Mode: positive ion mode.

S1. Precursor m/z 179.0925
# s (> 25 %)
137.0821 [C6H9N4+ (loss of C2H2O)]
# m (5–25 %)
91.0557 95.0607 [C5H7N2+ (loss of C3H4N2O)] 100.0397 119.0493 121.0663 138.0873 147.0438 [C7H5N3O+•] 161.0619 179.0949 [precursor]
Tentative composition C8H11N4O+. Estimated probability 0.80. Elutes at 3 s.

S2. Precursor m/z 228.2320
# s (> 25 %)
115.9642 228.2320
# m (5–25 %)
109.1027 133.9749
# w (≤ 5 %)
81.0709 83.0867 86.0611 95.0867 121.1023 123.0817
The ion is C14H30NO+. A better scan would help confirm this. Elutes at 3 s.

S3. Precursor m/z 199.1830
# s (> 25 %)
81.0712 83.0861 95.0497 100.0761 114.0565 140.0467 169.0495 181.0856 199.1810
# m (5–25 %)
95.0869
Low-mass fragments fit 83.0861 C6H11+. Elutes at 4 s.

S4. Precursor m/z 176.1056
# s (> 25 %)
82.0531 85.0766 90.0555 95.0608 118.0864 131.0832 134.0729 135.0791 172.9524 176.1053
Unassigned. Elutes at 4 s.

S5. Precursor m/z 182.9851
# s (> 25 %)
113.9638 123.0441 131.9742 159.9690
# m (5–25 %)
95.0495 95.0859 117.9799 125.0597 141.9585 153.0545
Reads as iron adduct ion (FeC5H7N2O2+). Estimated probability 0.78. Elutes at 6 s.

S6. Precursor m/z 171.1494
# s (> 25 %)
89.0714 [C3H9N2O+ (loss of C6H10)] 171.1490 [precursor]
# m (5–25 %)
83.0861 [C6H11+ (loss of C3H8N2O)] 90.0556 100.1124 [C6H14N+ (loss of C3H5NO)] 111.0443 116.0708 128.1435 [C8H18N+ (loss of HNCO)] 139.0389 148.9789
Likely formula C9H18N2O ([M+H]+, ion C9H19N2O+). Estimated probability 0.85. Elutes at 8 s.
Candidates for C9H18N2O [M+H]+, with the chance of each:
  3-Cyclohexyl-1,1-dimethylurea, CN(C)C(=O)NC1CCCCC1: 0.24
  1-Cyclohexyl-3-ethylurea, CCNC(=O)NC1CCCCC1: 0.05
  something else: 0.71

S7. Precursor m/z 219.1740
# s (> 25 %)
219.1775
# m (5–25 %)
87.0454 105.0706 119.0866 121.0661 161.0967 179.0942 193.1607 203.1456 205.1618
Low-mass fragments fit 105.0706 C8H9+. Elutes at 11 s.

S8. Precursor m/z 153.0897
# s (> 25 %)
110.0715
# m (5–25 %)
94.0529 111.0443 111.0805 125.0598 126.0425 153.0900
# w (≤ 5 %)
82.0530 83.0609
Likely formula C9H12O2 ([M+H]+, ion C9H13O2+). Elutes at 15 s.

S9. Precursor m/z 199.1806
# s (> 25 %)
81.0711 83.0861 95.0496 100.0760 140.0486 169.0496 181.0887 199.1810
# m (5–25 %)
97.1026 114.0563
Tentative composition C11H23N2O+. A better scan would help confirm this. Elutes at 15 s.

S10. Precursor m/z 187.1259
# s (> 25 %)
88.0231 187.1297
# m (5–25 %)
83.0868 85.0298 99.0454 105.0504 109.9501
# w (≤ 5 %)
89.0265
The ion is C9H19N2S+. A better scan would help confirm this. Elutes at 20 s.

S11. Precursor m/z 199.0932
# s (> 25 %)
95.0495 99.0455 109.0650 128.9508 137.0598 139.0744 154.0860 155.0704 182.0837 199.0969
Unassigned. Elutes at 32 s.

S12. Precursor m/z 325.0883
# s (> 25 %)
192.0766 325.0889 [precursor]
# m (5–25 %)
104.1074 150.0662 184.0732 193.0802 194.0935
# w (≤ 5 %)
85.0289 [C4H5O2+] 87.0446 194.0559
Tentative composition C13H18NaO8+. Estimated probability 0.85. Elutes at 33 s.

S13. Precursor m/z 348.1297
# s (> 25 %)
216.0881 [C10H10N5O+] 303.1082 [C14H15N4O4+ (loss of CH3NO)] 348.1289 [precursor]
# m (5–25 %)
176.0819 [C9H10N3O+] 188.0846 203.0925 214.0608 [C11H8N3O2+] 233.0696 259.0865 [C15H9N5+•] 304.1110
Likely Kinetin Riboside, OCC1OC(n2cnc3c(NCc4ccco4)ncnc32)C(O)C1O or a close isomer (C15H17N5O5, [M+H]+). Estimated probability 0.89. Elutes at 34 s.
Candidates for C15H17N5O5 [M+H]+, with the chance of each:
  Kinetin Riboside, OCC1OC(n2cnc3c(NCc4ccco4)ncnc32)C(O)C1O: 0.47
  CC#Cc1nc(N)c2c(C(N)=O)cn(C3OC(CO)C(O)C3O)c2n1: 0.06
  something else: 0.47

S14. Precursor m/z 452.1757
# s (> 25 %)
85.0289 [C4H5O2+] 97.0288 [C5H5O2+] 109.0287 [C6H5O2+] 115.0391 [C5H7O3+] 123.0456 133.0496 [C5H9O4+] 139.0388 [C7H7O3+] 141.0546 [C7H9O3+] 271.1185 [C13H19O6+] 272.1218
Tentative composition C18H30NO12+. Estimated probability 0.87. Elutes at 35 s.

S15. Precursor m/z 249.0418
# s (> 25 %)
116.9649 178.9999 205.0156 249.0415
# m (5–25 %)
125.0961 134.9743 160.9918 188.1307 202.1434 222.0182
No confident match or formula. Elutes at 35 s.

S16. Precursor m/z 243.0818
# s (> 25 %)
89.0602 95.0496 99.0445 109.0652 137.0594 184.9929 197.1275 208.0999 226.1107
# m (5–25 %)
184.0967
Low-mass fragments fit 109.0652 C7H9O+, 99.0445 C5H7O2+, 95.0496 C6H7O+, 89.0602 C4H9O2+. Commonly read as 89.0602 (polyethylene glycol unit), though other structures fit. Elutes at 36 s.

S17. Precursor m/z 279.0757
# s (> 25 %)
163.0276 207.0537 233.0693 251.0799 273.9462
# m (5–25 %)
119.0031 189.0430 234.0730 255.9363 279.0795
Likely metal adduct ion. Estimated probability 0.60. Elutes at 36 s.

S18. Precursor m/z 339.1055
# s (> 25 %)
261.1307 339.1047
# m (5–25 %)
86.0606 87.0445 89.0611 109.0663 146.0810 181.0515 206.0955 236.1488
Tentative composition C14H20NaO8+. A better scan would help confirm this. Elutes at 37 s.

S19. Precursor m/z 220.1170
# s (> 25 %)
87.0446 [C4H7O2+] 90.0554 [C3H8NO2+] 91.0556 121.0648 [C8H9O+ (loss of CH9NO4)] 139.0752 [C8H11O2+ (loss of CH7NO3)] 167.0701 [C9H11O3+ (loss of 2 H2O + NH3)] 176.1183 185.0806 [C9H13O4+ (loss of H2O + NH3)] 202.1069 [C9H16NO4+ (loss of H2O)] 220.1171 [precursor]
Tentative composition C9H18NO5+. Estimated probability 0.87. Elutes at 38 s.

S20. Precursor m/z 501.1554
# s (> 25 %)
501.1571 [precursor]
# m (5–25 %)
137.0594 [C8H9O2+] 317.0836 [C11H18NaO9+]
# w (≤ 5 %)
127.0389 [C6H7O3+] 138.0644 198.0880 [C10H14O4+•] 206.0568 [C11H10O4+•] 207.0654 [C11H11O4+] 369.1212 443.0717
Tentative composition C20H30NaO13+. Estimated probability 0.62. Elutes at 40 s.
Candidates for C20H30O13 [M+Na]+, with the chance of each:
  Kelampayoside A, COc1cc(OC2OC(COC3OCC(O)(CO)C3O)C(O)C(O)C2O)cc(OC)c1OC: 0.19
  something else: 0.81

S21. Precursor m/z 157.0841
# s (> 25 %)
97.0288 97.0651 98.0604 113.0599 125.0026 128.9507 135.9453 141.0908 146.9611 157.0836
Tentative composition C6H14NaO3+. This spectrum alone may not be enough to confirm it. Much of the strong signal is not assigned to this ion. Elutes at 41 s.

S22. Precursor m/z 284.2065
# s (> 25 %)
89.0601 [C4H9O2+] 133.0859 239.1486 [C10H23O6+ (loss of C2H7N)]
# m (5–25 %)
151.0963 [C6H15O4+] 177.1120 240.1520
# w (≤ 5 %)
134.0892 195.1225 [C8H19O5+ (loss of C4H11NO)]
Tentatively 3,6,9,12,15-Pentaoxaheptadecan-1-ol, CCOCCOCCOCCOCCOCCO (C12H26O6, [M+NH4]+). Class: Organooxygen compounds. Estimated probability 0.55. Elutes at 41 s.
Candidates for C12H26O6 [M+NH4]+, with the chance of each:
  3,6,9,12,15-Pentaoxaheptadecan-1-ol, CCOCCOCCOCCOCCOCCO: 0.55
  something else: 0.45

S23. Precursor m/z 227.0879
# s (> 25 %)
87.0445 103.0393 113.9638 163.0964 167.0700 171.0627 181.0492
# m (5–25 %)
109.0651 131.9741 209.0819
Low-mass fragments fit 103.0393 C4H7O3+, 87.0445 C4H7O2+. Elutes at 42 s.

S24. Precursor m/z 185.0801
# s (> 25 %)
81.0704 [C6H9+] 97.0651 [C6H9O+ (loss of C3H4O3)] 102.0916 109.0650 [C7H9O+ (loss of C2H4O3)] 121.0649 [C8H9O+ (loss of CH2O2 + H2O)] 123.0820 125.0597 [C7H9O2+ (loss of C2H4O2)] 139.0752 [C8H11O2+ (loss of CH2O2)] 140.0721 141.0908 [C8H13O2+ (loss of CO2)]
Likely formula C9H12O4 ([M+H]+, ion C9H13O4+). Estimated probability 0.79. Elutes at 42 s.

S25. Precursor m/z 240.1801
# s (> 25 %)
89.0601 [C4H9O2+] 133.0859
# m (5–25 %)
90.0634 134.0892 195.1225 [C8H19O5+ (loss of C2H7N)]
# w (≤ 5 %)
107.0705 151.0963 [C6H15O4+ (*OCCOCCOCCO)] 177.1120 [C8H17O4+ (loss of C2H9NO)] 196.1257
[M+NH4]+ of C10H22O5, probably 3,6,9,12-Tetraoxatetradecan-1-ol, CCOCCOCCOCCOCCO. Class: Organooxygen compounds. Estimated probability 0.76. Elutes at 45 s.
Candidates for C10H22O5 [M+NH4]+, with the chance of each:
  3,6,9,12-Tetraoxatetradecan-1-ol, CCOCCOCCOCCOCCO: 0.76
  something else: 0.24

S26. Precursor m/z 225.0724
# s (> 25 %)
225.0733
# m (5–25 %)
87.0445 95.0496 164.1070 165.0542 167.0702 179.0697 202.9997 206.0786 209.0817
Tentative composition C9H14NaO5+. Another ion of the same compound would help confirm this. Elutes at 45 s.

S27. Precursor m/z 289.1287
# s (> 25 %)
230.0809 [C13H12NO3+ (loss of CH5N3)] 289.1287 [precursor]
# m (5–25 %)
123.0442 [C7H7O2+] 135.0439 [C8H7O2+] 139.0389 [C7H7O3+] 151.0406 176.1178 [C10H14N3+] 212.0706 [C13H10NO2+ (loss of CH7N3O)] 231.0841
# w (≤ 5 %)
111.0442 [C6H7O2+]
Likely formula C14H16N4O3 ([M+H]+, ion C14H17N4O3+). Estimated probability 0.76. Elutes at 46 s.

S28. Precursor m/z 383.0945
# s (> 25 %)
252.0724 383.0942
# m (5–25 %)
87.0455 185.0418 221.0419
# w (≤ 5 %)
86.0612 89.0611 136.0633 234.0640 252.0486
Tentative composition C15H20NaO10+. Elutes at 47 s.

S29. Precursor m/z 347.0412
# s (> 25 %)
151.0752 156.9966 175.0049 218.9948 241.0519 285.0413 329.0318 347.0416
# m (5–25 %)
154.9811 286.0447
Likely metal adduct ion. Estimated probability 0.59. Elutes at 51 s.

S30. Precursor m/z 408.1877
# s (> 25 %)
167.0701 [C9H11O3+]
# m (5–25 %)
168.0735 211.0962 [C11H15O4+] 229.1065 [C11H17O5+]
# w (≤ 5 %)
193.0858 [C11H13O3+]
Tentatively COc1cc(CC(O)CO)cc(OC)c1OC1OC(CO)C(O)C(O)C1O or a related isomer (C17H26O10, [M+NH4]+). Estimated probability 0.53. Elutes at 52 s.
Candidates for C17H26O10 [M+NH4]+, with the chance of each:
  COc1cc(CC(O)CO)cc(OC)c1OC1OC(CO)C(O)C(O)C1O: 0.53
  Todatriol glucoside, COc1cc(CC(O)COC2OC(CO)C(O)C(O)C2O)cc(O)c1OC: 0.10
  COc1cc(CC(O)COC2OC(CO)C(O)C(O)C2O)cc(OC)c1O: 0.06
  something else: 0.31

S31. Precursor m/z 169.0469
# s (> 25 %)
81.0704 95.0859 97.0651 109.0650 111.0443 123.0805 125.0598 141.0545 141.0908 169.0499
Low-mass fragments fit 97.0651 C6H9O+. Elutes at 53 s.

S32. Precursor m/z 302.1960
# s (> 25 %)
102.0917 [C5H12NO+] 123.1169 [C9H15+] 151.0389 [C8H7O3+] 302.1958 [precursor]
# m (5–25 %)
81.0703 [C6H9+] 103.0949 123.0441 [C7H7O2+] 137.0599 [C8H9O2+] 139.0388 [C7H7O3+] 147.0438 [C9H7O2+]
[M+H]+ of C15H27NO5, probably CC1(C)CC(OC(=O)CCC(=O)O)CC(C)(C)N1CCO. Estimated probability 0.71. Elutes at 54 s.
Candidates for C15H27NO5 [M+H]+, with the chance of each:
  CC1(C)CC(OC(=O)CCC(=O)O)CC(C)(C)N1CCO: 0.71
  something else: 0.29

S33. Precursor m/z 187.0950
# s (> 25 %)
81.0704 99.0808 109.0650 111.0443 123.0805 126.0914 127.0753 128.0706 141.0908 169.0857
Neutral losses: H2O to 169.0857, CH2O2 to 141.0908, C2H4O2 to 127.0753, CH2O2 + H2O to 123.0805. Low-mass fragments fit 111.0443 C6H7O2+, 109.0650 C7H9O+, 99.0808 C6H11O+. Elutes at 55 s.

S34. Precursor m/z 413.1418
# s (> 25 %)
413.1411 [precursor]
# m (5–25 %)
250.0808 [C11H15NaO5+•] 251.0881 [C11H16NaO5+]
# w (≤ 5 %)
140.0703 185.0441 [C8H9O5+] 189.0550 [C11H9O3+] 203.0251 252.0943 282.1479 [C15H22O5+•] 329.0175
Tentatively COc1cc(CC(O)CO)cc(OC)c1OC1OC(CO)C(O)C(O)C1O or a related isomer (C17H26O10, [M+Na]+). Estimated probability 0.63. Elutes at 55 s.
Candidates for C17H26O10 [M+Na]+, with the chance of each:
  COc1cc(CC(O)CO)cc(OC)c1OC1OC(CO)C(O)C(O)C1O: 0.63
  something else: 0.37

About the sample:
Source given for the study: environmental samples
MS platform: Q Exactive
Setting: roommates apartment
Extract: 50% ethanol swab
Material: surface swab
Project: MS Human Habitat Group 4
MassIVE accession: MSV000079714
